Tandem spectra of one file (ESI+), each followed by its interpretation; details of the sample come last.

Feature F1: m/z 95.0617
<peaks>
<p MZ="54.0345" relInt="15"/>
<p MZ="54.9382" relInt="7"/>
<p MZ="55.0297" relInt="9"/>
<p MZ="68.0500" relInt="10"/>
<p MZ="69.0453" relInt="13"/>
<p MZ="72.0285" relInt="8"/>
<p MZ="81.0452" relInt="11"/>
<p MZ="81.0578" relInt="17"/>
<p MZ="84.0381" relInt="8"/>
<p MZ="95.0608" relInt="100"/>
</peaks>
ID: Ion formula C5H7N2+; adduct and structure open. RT = 1391 s

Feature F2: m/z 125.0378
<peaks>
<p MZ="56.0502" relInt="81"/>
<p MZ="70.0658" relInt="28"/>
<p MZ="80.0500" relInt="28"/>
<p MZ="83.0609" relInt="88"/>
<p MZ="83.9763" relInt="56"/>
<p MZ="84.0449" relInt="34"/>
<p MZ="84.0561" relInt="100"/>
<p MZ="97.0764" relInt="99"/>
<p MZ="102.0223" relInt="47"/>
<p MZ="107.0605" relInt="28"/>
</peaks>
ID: Unknown. RT = 1432 s

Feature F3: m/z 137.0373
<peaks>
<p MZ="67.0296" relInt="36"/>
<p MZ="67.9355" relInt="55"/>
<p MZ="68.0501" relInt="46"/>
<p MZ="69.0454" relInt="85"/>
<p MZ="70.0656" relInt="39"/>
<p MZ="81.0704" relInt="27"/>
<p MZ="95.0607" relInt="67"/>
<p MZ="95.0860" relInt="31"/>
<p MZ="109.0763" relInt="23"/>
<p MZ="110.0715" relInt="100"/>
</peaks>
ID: No annotation. RT = 1414 s

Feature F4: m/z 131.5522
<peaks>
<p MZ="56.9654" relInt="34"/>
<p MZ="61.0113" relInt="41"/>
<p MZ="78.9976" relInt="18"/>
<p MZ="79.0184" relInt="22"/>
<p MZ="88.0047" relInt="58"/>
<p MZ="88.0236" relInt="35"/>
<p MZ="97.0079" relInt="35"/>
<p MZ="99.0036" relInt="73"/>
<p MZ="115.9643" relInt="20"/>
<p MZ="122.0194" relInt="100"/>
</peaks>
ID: Unknown. RT = 1443 s

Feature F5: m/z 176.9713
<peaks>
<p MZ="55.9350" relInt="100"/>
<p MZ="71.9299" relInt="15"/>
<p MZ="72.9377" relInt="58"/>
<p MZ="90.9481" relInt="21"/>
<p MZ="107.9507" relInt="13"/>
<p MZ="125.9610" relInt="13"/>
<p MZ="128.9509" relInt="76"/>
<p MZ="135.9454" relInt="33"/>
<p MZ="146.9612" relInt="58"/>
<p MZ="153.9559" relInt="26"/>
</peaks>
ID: Reads as inorganic or metal-containing ion. (p = 0.80). RT = 1499 s

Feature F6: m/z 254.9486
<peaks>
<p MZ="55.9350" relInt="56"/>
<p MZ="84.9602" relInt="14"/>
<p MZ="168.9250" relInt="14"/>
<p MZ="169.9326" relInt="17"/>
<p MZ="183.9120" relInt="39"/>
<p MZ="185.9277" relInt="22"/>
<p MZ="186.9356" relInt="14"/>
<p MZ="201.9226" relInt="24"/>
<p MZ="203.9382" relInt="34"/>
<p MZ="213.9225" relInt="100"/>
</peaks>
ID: Reads as inorganic or metal-containing ion. (p = 0.80). RT = 1462 s

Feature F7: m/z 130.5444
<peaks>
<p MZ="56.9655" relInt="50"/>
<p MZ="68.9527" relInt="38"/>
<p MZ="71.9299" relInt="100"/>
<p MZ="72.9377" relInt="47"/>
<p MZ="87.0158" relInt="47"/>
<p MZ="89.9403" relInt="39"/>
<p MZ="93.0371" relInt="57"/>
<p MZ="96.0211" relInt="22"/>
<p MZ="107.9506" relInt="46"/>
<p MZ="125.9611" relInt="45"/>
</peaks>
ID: Unassigned. RT = 1463 s

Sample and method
Organism or sample type: Arabidopsis thaliana
MS platform: Q Exactive
Preparation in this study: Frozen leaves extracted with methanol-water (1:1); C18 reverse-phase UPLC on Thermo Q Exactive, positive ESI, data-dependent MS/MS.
Treatment: wounding
Genotype: sulfotransferase 2a mutant
Extract: methanol-water (1:1)
Material: leaves
Setting: far-red enriched light
Method: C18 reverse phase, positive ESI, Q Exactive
Time: 1 h after wounding
Study: Athaliana WT mutant 0-6h positive mode
MassIVE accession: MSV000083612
